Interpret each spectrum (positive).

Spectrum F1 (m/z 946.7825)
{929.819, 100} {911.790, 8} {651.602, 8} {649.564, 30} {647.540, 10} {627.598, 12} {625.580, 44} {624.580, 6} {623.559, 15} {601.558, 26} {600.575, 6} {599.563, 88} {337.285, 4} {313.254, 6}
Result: Tentative composition C61H104NO6+. Likely class: Glycerolipids. (p = 0.76). It comes off at 1611 s.
Peaks: 649.564 C40H75NO5+•; 647.540 C44H71O3+; 625.580 C42H75NO2+•; 623.559 C39H75O5+; 601.558 C43H71N+•; 599.563 C40H73NO2+•; 313.254 C22H33O+

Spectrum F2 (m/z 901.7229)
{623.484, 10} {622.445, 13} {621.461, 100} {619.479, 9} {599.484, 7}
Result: Composition C57H98NaO6+; not identified further. A better scan would help confirm this. It comes off at 1611 s.

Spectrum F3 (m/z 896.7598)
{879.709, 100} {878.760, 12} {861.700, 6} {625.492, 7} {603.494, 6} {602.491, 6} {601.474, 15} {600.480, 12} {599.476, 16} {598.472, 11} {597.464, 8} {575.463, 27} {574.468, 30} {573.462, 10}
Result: Composition C57H100NO6+; not identified further. What was isolated is the M+2 isotope of that ion. It comes off at 1596 s.

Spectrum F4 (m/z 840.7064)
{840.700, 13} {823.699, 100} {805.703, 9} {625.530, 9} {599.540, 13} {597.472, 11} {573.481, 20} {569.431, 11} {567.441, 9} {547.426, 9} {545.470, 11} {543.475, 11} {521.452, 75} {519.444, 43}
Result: Tentative composition C53H94NO6+. It comes off at 1566 s.

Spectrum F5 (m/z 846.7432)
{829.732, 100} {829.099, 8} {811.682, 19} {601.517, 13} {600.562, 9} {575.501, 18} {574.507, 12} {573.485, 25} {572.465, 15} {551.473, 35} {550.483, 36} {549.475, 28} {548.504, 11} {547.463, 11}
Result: Tentative composition C53H98NO6+. What was isolated is the M+2 isotope of that ion. It comes off at 1613 s.

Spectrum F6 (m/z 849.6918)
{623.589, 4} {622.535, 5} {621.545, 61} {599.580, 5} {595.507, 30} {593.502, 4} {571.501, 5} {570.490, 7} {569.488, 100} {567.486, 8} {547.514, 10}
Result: Composition C53H94NaO6+; not identified further. A better scan would help confirm this. It comes off at 1605 s.

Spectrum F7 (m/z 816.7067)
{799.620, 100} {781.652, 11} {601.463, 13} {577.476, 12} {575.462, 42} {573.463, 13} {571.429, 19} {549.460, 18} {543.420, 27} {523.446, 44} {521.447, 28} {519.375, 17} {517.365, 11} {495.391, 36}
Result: Tentative composition C51H94NO6+. Much of the strong signal is not assigned to this ion. It comes off at 1587 s.

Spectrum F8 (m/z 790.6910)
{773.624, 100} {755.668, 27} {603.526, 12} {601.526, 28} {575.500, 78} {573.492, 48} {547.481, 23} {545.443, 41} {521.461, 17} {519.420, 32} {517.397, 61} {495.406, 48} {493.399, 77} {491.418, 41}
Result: Tentative composition C49H92NO6+. It comes off at 1572 s.

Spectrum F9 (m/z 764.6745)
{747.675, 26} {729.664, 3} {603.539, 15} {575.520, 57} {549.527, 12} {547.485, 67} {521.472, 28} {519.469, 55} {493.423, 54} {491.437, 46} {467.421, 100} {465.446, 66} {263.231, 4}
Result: Composition C47H90NO6+; not identified further. It comes off at 1561 s.

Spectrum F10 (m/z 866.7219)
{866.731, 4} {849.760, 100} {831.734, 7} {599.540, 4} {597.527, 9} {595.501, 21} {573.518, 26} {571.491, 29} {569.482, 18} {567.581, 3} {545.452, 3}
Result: Tentative composition C55H96NO6+. Much of the strong signal is not assigned to this ion. It comes off at 1559 s.

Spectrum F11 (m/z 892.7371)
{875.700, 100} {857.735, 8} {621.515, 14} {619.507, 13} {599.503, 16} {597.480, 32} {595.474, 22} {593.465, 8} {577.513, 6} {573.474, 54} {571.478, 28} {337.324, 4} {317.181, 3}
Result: Tentative composition C57H98NO6+. It comes off at 1570 s.

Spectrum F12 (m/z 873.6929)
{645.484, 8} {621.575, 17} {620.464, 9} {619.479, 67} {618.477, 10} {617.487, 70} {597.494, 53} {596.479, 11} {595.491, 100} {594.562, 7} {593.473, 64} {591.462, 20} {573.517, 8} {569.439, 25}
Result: Tentative composition C55H94NaO6+. A better scan would help confirm this. It comes off at 1591 s.

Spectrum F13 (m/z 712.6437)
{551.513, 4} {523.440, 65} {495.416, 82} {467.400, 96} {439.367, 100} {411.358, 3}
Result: Tentative composition C43H86NO6+. A better scan would help confirm this. It comes off at 1556 s.

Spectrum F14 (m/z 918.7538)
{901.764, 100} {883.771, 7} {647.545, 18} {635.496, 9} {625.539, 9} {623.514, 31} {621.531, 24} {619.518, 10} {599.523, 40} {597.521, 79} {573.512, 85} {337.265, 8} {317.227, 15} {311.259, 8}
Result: Composition C59H100NO6+; not identified further. It comes off at 1585 s.

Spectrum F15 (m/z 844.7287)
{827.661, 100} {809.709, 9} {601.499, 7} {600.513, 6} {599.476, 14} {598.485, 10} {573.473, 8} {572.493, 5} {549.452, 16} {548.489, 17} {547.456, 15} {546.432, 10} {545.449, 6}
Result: Tentative composition C53H96NO6+. What was isolated is the M+2 isotope of that ion. It comes off at 1580 s.

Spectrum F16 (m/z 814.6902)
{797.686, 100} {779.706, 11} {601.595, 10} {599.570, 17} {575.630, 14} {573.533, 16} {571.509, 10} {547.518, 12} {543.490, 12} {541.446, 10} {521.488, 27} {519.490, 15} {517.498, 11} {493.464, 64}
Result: Tentative composition C51H92NO6+. Likely class: Glycerolipids. (p = 0.78). It comes off at 1555 s.
Peaks: 797.686 C51H91NO5+•; 571.509 C38H67O3+; 541.446 C32H61O6+; 517.498 C35H65O2+; 493.464 C35H59N+•

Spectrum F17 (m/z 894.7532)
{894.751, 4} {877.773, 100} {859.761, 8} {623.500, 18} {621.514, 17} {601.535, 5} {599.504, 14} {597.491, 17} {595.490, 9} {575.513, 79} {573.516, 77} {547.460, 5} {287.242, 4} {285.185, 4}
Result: Composition C57H100NO6+; not identified further. It comes off at 1602 s.

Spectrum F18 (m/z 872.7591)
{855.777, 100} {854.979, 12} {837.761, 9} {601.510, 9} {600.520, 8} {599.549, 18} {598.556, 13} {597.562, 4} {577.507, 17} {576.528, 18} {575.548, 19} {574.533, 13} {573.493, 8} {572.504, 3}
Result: Composition C55H100NO6+; not identified further. What was isolated is the M+2 isotope of that ion. It comes off at 1614 s.

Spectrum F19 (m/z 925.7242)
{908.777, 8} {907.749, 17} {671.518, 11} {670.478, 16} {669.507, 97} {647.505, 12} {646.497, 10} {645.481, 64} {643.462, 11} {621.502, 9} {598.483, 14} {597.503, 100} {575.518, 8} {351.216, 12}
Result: Tentative composition C59H98NaO6+. (p = 0.56). It comes off at 1615 s.
Peaks: 647.505 C43H67O4+; 646.497 C43H66O4+•; 621.502 C43H66NaO+; 597.503 C43H65O+; 351.216 C20H31O5+

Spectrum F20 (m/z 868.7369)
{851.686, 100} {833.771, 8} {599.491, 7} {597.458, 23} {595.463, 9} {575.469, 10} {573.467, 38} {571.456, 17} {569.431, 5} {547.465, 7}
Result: Tentative composition C55H98NO6+. Much of the strong signal is not assigned to this ion. It comes off at 1589 s.

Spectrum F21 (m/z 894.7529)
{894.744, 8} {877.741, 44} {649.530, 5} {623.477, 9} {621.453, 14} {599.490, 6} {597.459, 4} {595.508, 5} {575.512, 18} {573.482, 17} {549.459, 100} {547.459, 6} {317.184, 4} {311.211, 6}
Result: Tentative composition C57H100NO6+. It comes off at 1613 s.

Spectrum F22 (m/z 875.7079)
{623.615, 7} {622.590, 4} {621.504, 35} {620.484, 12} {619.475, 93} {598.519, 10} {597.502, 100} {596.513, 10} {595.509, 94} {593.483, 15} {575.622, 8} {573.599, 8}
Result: Tentative composition C55H96NaO6+. A better scan would help confirm this. (p = 0.71). It comes off at 1615 s.
Peaks: 621.504 C36H70NaO6+; 597.502 C41H66NaO+; 595.509 C40H67O3+; 573.599 C40H77O+

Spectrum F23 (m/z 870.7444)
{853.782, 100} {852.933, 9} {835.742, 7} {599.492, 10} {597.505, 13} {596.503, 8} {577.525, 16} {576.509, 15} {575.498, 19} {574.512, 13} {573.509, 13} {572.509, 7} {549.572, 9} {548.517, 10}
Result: Composition C55H98NO6+; not identified further. What was isolated is the M+2 isotope of that ion. It comes off at 1592 s.

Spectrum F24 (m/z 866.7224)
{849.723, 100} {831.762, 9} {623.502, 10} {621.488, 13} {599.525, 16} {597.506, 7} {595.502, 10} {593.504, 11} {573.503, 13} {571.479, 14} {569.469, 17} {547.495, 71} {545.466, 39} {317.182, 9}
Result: Tentative composition C55H96NO6+. (p = 0.84). It comes off at 1571 s.
Peaks: 623.502 C41H67O4+; 621.488 C41H65O4+; 599.525 C36H71O6+; 573.503 C41H65O+; 547.495 C32H67O6+

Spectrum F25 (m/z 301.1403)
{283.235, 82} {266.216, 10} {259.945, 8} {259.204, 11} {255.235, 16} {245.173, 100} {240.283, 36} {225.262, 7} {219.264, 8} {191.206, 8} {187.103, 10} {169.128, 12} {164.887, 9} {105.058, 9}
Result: Tentative composition C16H22NaO4+. A better scan would help confirm this. Much of the strong signal is not assigned to this ion. It comes off at 1556 s.

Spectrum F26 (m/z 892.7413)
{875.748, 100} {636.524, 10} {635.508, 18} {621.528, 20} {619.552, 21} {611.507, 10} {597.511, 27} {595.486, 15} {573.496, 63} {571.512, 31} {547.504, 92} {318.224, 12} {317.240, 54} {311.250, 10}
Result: Tentative composition C57H98NO6+. A better scan would help confirm this. It comes off at 1580 s.

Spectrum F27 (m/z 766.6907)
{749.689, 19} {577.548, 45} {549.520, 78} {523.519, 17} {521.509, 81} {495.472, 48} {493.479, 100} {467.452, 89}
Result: Composition C47H92NO6+; not identified further. A better scan would help confirm this. It comes off at 1594 s.

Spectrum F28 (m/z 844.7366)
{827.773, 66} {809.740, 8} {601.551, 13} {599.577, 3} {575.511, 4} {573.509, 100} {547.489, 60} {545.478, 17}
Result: Tentative composition C53H98NO6+. It comes off at 1600 s.

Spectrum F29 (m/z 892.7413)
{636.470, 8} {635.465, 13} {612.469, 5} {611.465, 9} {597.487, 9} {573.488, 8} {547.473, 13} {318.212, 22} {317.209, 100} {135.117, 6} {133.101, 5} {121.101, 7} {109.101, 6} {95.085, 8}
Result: Composition C57H98NO6+; not identified further. It comes off at 1580 s.

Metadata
Acquired on: LTQ Velos ETD
Run type: pooled QC
Method: LC-MS/MS lipidomics positive mode
Data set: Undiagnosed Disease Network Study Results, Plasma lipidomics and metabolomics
